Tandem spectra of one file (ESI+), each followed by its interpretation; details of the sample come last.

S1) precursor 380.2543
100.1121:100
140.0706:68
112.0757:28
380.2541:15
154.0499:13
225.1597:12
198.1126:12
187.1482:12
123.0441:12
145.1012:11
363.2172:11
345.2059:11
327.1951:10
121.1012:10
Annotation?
Likely formula C20H33N3O4 ([M+H]+, ion C20H34N3O4+). Estimated probability 0.78. Elutes at 4.0 min.
Fragment ions: m/z 100.1121 C6H14N+; m/z 112.0757 C6H10NO+; m/z 121.1012 C9H13+; m/z 123.0441 C7H7O2+; m/z 140.0706 C7H10NO2+; m/z 145.1012 C11H13+; m/z 154.0499 C7H8NO3+; m/z 187.1482 C14H19+; m/z 198.1126 C10H16NO3+; m/z 225.1597 C12H21N2O2+; m/z 380.2541 precursor

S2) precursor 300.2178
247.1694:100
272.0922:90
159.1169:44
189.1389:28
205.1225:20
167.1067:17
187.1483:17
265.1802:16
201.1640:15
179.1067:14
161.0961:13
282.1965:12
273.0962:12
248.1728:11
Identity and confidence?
Tentative composition C16H30NO4+. Estimated probability 0.57. Elutes at 4.1 min.
Fragment ions: m/z 159.1169 C12H15+; m/z 161.0961 C11H13O+; m/z 167.1067 C10H15O2+; m/z 187.1483 C14H19+; m/z 201.1640 C15H21+; m/z 205.1225 C13H17O2+; m/z 247.1694 C16H23O2+; m/z 265.1802 C16H25O3+

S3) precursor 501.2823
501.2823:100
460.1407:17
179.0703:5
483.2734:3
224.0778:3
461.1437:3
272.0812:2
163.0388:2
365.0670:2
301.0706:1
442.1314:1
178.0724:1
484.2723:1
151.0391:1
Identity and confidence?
Tentative composition C27H42NaO7+. This scan alone may not settle the call. Elutes at 4.1 min.

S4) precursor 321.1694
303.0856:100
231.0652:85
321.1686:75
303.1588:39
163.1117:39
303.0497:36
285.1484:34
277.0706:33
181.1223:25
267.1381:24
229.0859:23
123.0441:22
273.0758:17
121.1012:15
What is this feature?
Tentative composition C18H25O5+. Elutes at 4.1 min.

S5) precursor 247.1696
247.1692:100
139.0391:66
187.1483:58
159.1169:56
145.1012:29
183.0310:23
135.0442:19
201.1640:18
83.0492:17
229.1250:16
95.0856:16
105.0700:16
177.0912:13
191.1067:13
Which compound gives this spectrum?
The ion is C16H23O2+. Estimated probability 1.00. Elutes at 4.1 min.
Fragment ions: m/z 83.0492 C5H7O+; m/z 95.0856 C7H11+; m/z 105.0700 C8H9+; m/z 135.0442 C8H7O2+; m/z 145.1012 C11H13+; m/z 159.1169 C12H15+; m/z 177.0912 C11H13O2+; m/z 187.1483 C14H19+; m/z 191.1067 C12H15O2+; m/z 201.1640 C15H21+; m/z 247.1692 precursor

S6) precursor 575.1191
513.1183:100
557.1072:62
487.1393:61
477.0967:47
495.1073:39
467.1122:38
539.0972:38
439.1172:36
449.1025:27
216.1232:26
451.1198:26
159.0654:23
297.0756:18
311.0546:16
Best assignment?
Likely formula C30H22O12 ([M+H]+, ion C30H23O12+). Estimated probability 0.80. Elutes at 4.0 min.
Fragment ions: m/z 159.0654 C7H11O4+; m/z 297.0756 C17H13O5+; m/z 311.0546 C17H11O6+; m/z 439.1172 C27H19O6+; m/z 449.1025 C28H17O6+; m/z 467.1122 C28H19O7+; m/z 477.0967 C29H17O7+; m/z 487.1393 C28H23O8+; m/z 495.1073 C29H19O8+; m/z 513.1183 C29H21O9+; m/z 539.0972 C30H19O10+; m/z 557.1072 C30H21O11+

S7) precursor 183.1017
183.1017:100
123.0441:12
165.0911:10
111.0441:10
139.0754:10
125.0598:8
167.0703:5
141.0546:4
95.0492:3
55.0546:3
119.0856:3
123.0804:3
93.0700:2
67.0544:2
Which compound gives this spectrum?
Likely formula C10H14O3 ([M+H]+, ion C10H15O3+). Estimated probability 0.86. Elutes at 4.1 min.
Fragment ions: m/z 55.0546 C4H7+; m/z 67.0544 C5H7+; m/z 93.0700 C7H9+; m/z 95.0492 C6H7O+; m/z 111.0441 C6H7O2+; m/z 119.0856 C9H11+; m/z 123.0441 C7H7O2+; m/z 123.0804 C8H11O+; m/z 125.0598 C7H9O2+; m/z 139.0754 C8H11O2+; m/z 141.0546 C7H9O3+; m/z 165.0911 C10H13O2+; m/z 167.0703 C9H11O3+; m/z 183.1017 precursor

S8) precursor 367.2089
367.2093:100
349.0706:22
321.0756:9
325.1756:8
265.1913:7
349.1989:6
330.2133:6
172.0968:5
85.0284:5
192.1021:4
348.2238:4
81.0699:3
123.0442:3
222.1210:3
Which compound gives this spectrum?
Precursor loses H2O to 349.1989. Small ions: 172.0968 C8H14NO3+, 123.0442 C7H7O2+, 85.0284 C4H5O2+, 81.0699 C6H9+. Formula: undetermined. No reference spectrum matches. Elutes at 4.1 min.

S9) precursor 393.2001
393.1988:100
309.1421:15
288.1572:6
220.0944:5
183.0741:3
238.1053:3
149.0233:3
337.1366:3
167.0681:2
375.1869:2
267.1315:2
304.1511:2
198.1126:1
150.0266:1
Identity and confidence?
Likely formula C18H30N2O6 ([M+Na]+, ion C18H30N2NaO6+). This scan alone may not settle the call. Estimated probability 0.73. Elutes at 4.0 min.
Fragment ions: m/z 149.0233 C8H5O3+; m/z 167.0681 C7H12NaO3+; m/z 183.0741 C6H12N2NaO3+; m/z 198.1126 C10H16NO3+; m/z 220.0944 C10H15NNaO3+; m/z 238.1053 C10H17NNaO4+; m/z 267.1315 C11H20N2NaO4+; m/z 288.1572 C15H23NNaO3+; m/z 304.1511 C15H23NNaO4+; m/z 309.1421 C13H22N2NaO5+; m/z 337.1366 C14H22N2NaO6+; m/z 393.1988 precursor
Candidates for C18H30N2O6 [M+Na]+, with the chance of each: CC(C)OCCOCc1ccc(OCC(O)CN(N=O)C(C)C)cc1O (in silico) 0.06; CC(C)OCCOCc1ccc(OCC(O)CN(N=O)C(C)C)c(O)c1 (in silico) 0.03; CC(CO)OCCOCc1ccc(OCC(O)CN(N=O)C(C)C)cc1 (in silico) 0.03; none of these 0.88

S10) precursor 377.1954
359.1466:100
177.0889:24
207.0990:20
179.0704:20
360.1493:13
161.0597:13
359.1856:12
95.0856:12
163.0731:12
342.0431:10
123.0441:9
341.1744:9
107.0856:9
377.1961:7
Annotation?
Tentative composition C21H29O6+. Much of the strong signal is not assigned to this ion. Elutes at 4.1 min.

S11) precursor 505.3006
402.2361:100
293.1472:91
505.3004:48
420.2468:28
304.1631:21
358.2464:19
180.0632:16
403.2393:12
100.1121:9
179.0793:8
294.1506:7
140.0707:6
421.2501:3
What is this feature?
Likely formula C24H42N4O6 ([M+Na]+, ion C24H42N4NaO6+). Estimated probability 0.84. Elutes at 4.0 min.
Fragment ions: m/z 100.1121 C6H14N+; m/z 140.0707 C7H10NO2+; m/z 179.0793 C7H12N2NaO2+; m/z 180.0632 C7H11NNaO3+; m/z 293.1472 C13H22N2NaO4+; m/z 304.1631 C14H23N3NaO3+; m/z 358.2464 C19H33N3NaO2+; m/z 402.2361 C20H33N3NaO4+; m/z 420.2468 C20H35N3NaO5+; m/z 505.3004 precursor
Candidates for C24H42N4O6 [M+Na]+, with the chance of each: CCC(C)C(NC(=O)C1CCCN1C(C)=O)C(=O)N(C)C(C(=O)N(C)C(C)C(=O)O)C(C)CC (in silico) 0.13; none of these 0.87

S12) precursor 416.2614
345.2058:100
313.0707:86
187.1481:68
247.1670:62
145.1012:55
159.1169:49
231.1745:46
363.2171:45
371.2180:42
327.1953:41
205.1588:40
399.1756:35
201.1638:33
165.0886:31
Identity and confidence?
Tentative composition C19H39NNaO7+. Another ion of the same compound would help confirm this. Estimated probability 0.53. Elutes at 4.1 min.
Fragment ions: m/z 145.1012 C11H13+; m/z 159.1169 C12H15+; m/z 165.0886 C8H14NaO2+; m/z 187.1481 C14H19+; m/z 201.1638 C15H21+; m/z 205.1588 C14H21O+; m/z 231.1745 C16H23O+

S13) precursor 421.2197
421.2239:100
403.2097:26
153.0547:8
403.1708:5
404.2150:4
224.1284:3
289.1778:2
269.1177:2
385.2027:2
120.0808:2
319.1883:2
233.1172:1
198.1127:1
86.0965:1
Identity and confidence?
Precursor loses H2O to 403.2097. Small ions: 153.0547 C8H9O3+, 120.0808 C8H10N+. Formula: undetermined. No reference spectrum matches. Elutes at 4.1 min.

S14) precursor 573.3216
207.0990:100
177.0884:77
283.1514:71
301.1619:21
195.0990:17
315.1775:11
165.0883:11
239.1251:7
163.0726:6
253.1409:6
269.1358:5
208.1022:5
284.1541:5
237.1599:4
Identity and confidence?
Tentative composition C36H45O6+. Another ion of the same compound would help confirm this. Much of the strong signal is not assigned to this ion. Elutes at 4.2 min.

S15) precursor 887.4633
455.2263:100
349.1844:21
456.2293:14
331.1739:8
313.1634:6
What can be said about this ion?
[2M+Na]+ of C22H32N4O5; a weak lead is CC(C)CC1NC(=O)C(C)N(C)C(=O)CNC(=O)C(C(O)c2ccccc2)N(C)C1=O or something close to it. Class: Carboxylic acids and derivatives. Another ion of the same compound would help confirm this. Estimated probability 0.60. Elutes at 4.2 min.

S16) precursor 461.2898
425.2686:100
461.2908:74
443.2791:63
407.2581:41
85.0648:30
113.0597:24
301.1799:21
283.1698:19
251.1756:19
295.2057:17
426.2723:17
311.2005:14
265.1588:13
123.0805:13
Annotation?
Likely formula C27H40O6 ([M+H]+, ion C27H41O6+). Estimated probability 0.76. Elutes at 4.2 min.
Fragment ions: m/z 85.0648 C5H9O+; m/z 113.0597 C6H9O2+; m/z 123.0805 C8H11O+; m/z 283.1698 C19H23O2+; m/z 295.2057 C21H27O+; m/z 301.1799 C19H25O3+; m/z 311.2005 C21H27O2+; m/z 407.2581 C27H35O3+; m/z 425.2686 C27H37O4+; m/z 443.2791 C27H39O5+; m/z 461.2908 precursor

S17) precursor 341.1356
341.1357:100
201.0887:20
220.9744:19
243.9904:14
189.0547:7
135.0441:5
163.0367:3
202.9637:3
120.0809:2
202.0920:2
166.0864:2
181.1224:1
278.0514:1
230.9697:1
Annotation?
The ion is C18H22NaO5+. Another ion of the same compound would help confirm this. Elutes at 4.0 min.

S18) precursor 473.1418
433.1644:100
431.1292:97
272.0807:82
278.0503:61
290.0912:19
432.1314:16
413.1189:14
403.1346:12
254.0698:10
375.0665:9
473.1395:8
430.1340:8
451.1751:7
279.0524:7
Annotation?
The ion is C22H26NaO10+. This scan alone may not settle the call. Elutes at 4.0 min.

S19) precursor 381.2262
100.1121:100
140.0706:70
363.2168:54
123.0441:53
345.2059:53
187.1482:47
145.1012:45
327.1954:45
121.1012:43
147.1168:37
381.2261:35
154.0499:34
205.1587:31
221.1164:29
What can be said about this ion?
Likely formula C21H32O6 ([M+H]+, ion C21H33O6+). Estimated probability 0.81. Elutes at 4.0 min.
Fragment ions: m/z 121.1012 C9H13+; m/z 123.0441 C7H7O2+; m/z 145.1012 C11H13+; m/z 147.1168 C11H15+; m/z 187.1482 C14H19+; m/z 205.1587 C14H21O+; m/z 221.1164 C13H17O3+; m/z 327.1954 C21H27O3+; m/z 345.2059 C21H29O4+; m/z 363.2168 C21H31O5+; m/z 381.2261 precursor

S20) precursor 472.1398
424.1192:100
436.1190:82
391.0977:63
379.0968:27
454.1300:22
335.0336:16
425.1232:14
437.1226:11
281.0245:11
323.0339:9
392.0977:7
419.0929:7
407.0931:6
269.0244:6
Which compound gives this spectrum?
Precursor loses H2O to 454.1300, 2 H2O to 436.1190. Formula: undetermined. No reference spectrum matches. Elutes at 4.1 min.

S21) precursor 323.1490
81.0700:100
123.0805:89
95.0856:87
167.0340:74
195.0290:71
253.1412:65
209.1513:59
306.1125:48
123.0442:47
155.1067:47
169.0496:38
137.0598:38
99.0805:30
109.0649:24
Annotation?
Likely COC1CCCC(C)OC(=O)Cc2cc(O)cc(O)c2C(=O)C1 or a close isomer (C17H22O6, [M+H]+). Estimated probability 0.76. Elutes at 4.2 min.
Fragment ions: m/z 81.0700 C6H9+; m/z 95.0856 C7H11+; m/z 99.0805 C6H11O+; m/z 109.0649 C7H9O+; m/z 123.0442 C7H7O2+; m/z 123.0805 C8H11O+; m/z 137.0598 C8H9O2+; m/z 155.1067 C9H15O2+; m/z 167.0340 C8H7O4+; m/z 169.0496 C8H9O4+; m/z 195.0290 C9H7O5+
Candidates for C17H22O6 [M+H]+, with the chance of each: COC1CCCC(C)OC(=O)Cc2cc(O)cc(O)c2C(=O)C1 0.37; COC1CCC(=O)c2c(O)cc(O)cc2CC(=O)OC(C)CC1 0.05; 7-methoxyresorcylide, COC1CCCC(C)OC(=O)c2c(O)cc(O)cc2CC(=O)C1 0.03; none of these 0.55

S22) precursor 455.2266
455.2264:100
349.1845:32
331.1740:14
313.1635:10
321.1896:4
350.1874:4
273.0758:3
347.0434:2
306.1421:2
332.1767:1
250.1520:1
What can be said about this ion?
[M+Na]+ of C22H32N4O5; a weak lead is CC(C)CC1NC(=O)C(C)N(C)C(=O)CNC(=O)C(C(O)c2ccccc2)N(C)C1=O or something close to it. Estimated probability 0.52. Elutes at 4.2 min.
Fragment ions: m/z 273.0758 C15H13O5+; m/z 306.1421 C13H21N3NaO4+; m/z 313.1635 C15H22N4NaO2+; m/z 321.1896 C14H26N4NaO3+; m/z 331.1740 C15H24N4NaO3+; m/z 349.1845 C15H26N4NaO4+; m/z 455.2264 precursor
Candidates for C22H32N4O5 [M+Na]+, with the chance of each: CC(C)CC1NC(=O)C(C)N(C)C(=O)CNC(=O)C(C(O)c2ccccc2)N(C)C1=O 0.52; none of these 0.48

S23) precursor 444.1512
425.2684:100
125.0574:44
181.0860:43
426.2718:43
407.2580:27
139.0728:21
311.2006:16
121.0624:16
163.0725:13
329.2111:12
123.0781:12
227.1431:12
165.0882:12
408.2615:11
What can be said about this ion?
Tentative composition C20H30NO6S2+. Another ion of the same compound would help confirm this. Much of the strong signal is not assigned to this ion. Elutes at 4.1 min.

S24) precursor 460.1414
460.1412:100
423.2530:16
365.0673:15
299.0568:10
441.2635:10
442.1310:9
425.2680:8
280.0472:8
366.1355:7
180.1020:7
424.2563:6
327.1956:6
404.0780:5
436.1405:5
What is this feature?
Precursor loses H2O to 442.1310, C4H8 to 404.0780. Formula: undetermined. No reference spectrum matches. Elutes at 4.0 min.

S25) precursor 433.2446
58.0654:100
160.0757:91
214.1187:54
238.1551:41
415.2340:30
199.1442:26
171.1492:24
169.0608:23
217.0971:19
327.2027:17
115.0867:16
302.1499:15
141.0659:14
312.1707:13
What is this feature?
[M+H]+ of C22H32N4O5; a weak lead is CC(C)CC1NC(=O)C(C)N(C)C(=O)CNC(=O)C(C(O)c2ccccc2)N(C)C1=O or something close to it. Estimated probability 0.66. Elutes at 4.1 min.
Fragment ions: m/z 58.0654 C3H8N+; m/z 115.0867 C5H11N2O+; m/z 141.0659 C6H9N2O2+; m/z 160.0757 C10H10NO+; m/z 169.0608 C7H9N2O3+; m/z 171.1492 C9H19N2O+; m/z 199.1442 C10H19N2O2+; m/z 214.1187 C9H16N3O3+; m/z 217.0971 C12H13N2O2+; m/z 238.1551 C12H20N3O2+; m/z 302.1499 C16H20N3O3+; m/z 312.1707 C18H22N3O2+; m/z 327.2027 C15H27N4O4+; m/z 415.2340 C22H31N4O4+
Candidates for C22H32N4O5 [M+H]+, with the chance of each: CC(C)CC1NC(=O)C(C)N(C)C(=O)CNC(=O)C(C(O)c2ccccc2)N(C)C1=O 0.66; none of these 0.34

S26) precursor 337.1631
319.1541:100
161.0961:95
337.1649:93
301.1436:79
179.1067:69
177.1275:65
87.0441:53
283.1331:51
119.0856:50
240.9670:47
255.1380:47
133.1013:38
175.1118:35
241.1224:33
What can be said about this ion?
Small ions: 133.1013 C10H13+, 119.0856 C9H11+, 87.0441 C4H7O2+. Formula: undetermined. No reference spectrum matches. Elutes at 4.1 min.

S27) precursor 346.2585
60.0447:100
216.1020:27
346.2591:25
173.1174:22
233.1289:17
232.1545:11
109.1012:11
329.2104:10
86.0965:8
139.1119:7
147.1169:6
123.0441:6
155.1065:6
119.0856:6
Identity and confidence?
Tentative composition C18H36NO5+. Estimated probability 0.56. Elutes at 4.1 min.
Fragment ions: m/z 60.0447 C2H6NO+; m/z 86.0965 C5H12N+; m/z 109.1012 C8H13+; m/z 119.0856 C9H11+; m/z 123.0441 C7H7O2+; m/z 139.1119 C9H15O+; m/z 147.1169 C11H15+; m/z 155.1065 C9H15O2+; m/z 173.1174 C9H17O3+; m/z 232.1545 C11H22NO4+; m/z 346.2591 precursor

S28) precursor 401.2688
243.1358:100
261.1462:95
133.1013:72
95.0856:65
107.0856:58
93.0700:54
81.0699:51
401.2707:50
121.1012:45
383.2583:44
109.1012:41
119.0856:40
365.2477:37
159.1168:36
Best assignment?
The ion is C25H37O4+. Estimated probability 1.00. Elutes at 4.2 min.
Fragment ions: m/z 81.0699 C6H9+; m/z 93.0700 C7H9+; m/z 95.0856 C7H11+; m/z 107.0856 C8H11+; m/z 109.1012 C8H13+; m/z 119.0856 C9H11+; m/z 121.1012 C9H13+; m/z 133.1013 C10H13+; m/z 159.1168 C12H15+; m/z 365.2477 C25H33O2+; m/z 383.2583 C25H35O3+; m/z 401.2707 precursor

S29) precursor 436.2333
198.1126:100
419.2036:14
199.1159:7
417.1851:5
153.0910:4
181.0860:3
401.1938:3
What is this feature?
Tentative formulas, best first: C23H34NO7+ (57% of fragment height). If right, neutral C23H30O7, [M+NH4]+. Under C23H34NO7+: peaks explained: 198.1126 C10H16NO3+, 153.0910 C9H13O2+. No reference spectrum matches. Elutes at 4.0 min.

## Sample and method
Mass spectrometer: Q Exactive
Preparation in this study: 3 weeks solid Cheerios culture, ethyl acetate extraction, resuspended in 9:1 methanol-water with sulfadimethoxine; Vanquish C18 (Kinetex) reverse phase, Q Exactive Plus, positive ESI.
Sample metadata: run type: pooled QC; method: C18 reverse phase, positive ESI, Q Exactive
Data set: Chemical and Genetic Fungal Diversity
Keywords: LCMS, ALTERNARIA
